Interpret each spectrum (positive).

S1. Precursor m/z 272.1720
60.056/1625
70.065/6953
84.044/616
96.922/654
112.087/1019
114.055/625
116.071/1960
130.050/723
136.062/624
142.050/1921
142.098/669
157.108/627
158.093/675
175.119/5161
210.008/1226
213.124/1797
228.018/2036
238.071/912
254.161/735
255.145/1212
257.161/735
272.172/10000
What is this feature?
Likely Prolylarginine, N=C(N)NCCCC(NC(=O)C1CCCN1)C(=O)O or a close isomer (C11H21N5O3, [M+H]+). Likely class: Carboxylic acids and derivatives. Eluted at 18 s.
Annotated peaks: 272.172 C11H22N5O3+ precursor; 255.145 C11H19N4O3+ (NH3 lost); 254.161 C11H20N5O2+ (H2O lost); 213.124 C10H17N2O3+ (CH5N3 lost); 175.119 C6H15N4O2+ (C5H7NO lost); 158.093 C6H12N3O2+; 157.108 C6H13N4O+; 142.098 C6H12N3O+; 142.050 C6H8NO3+; 136.062 C5H6N5+; 130.050 C5H8NO3+; 116.071 C5H10NO2+; 114.055 C5H8NO2+; 112.087 C5H10N3+; 84.044 C4H6NO+; 70.065 C4H8N+
Possible structures for C11H21N5O3 [M+H]+ (probability): NC(N)=NCCCC(N)C(=O)N1CCCC1C(=O)O (26%); Prolylarginine, N=C(N)NCCCC(NC(=O)C1CCCN1)C(=O)O (11%); none of these (63%)

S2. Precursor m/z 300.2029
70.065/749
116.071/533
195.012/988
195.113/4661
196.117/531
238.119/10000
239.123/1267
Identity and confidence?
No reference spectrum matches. No formula scored well. By mass alone: 70.065 C4H8N+. Eluted at 31 s.

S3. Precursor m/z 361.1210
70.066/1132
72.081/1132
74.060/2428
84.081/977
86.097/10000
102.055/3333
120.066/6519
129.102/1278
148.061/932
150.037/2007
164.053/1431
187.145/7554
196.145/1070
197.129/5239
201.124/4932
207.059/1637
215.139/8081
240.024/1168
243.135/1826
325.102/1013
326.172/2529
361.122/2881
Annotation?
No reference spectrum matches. No formula scored well. By mass alone: 148.061 C5H10NO4+, 129.102 C6H13N2O+, 120.066 C4H10NO3+, 102.055 C4H8NO2+, 86.097 C5H12N+, 84.081 C5H10N+, 74.060 C3H8NO+, 72.081 C4H10N+, 70.066 C4H8N+. Often a marker: 86.097 (leucine or isoleucine immonium); isomers are possible. Eluted at 31 s.

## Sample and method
Source: Homo sapiens
Acquired on: Q Exactive
Preparation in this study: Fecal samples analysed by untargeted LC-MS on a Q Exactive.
Material: feces
Clinical group: inflammatory bowel disease
Project: IBD Stool Samples Metabolomics
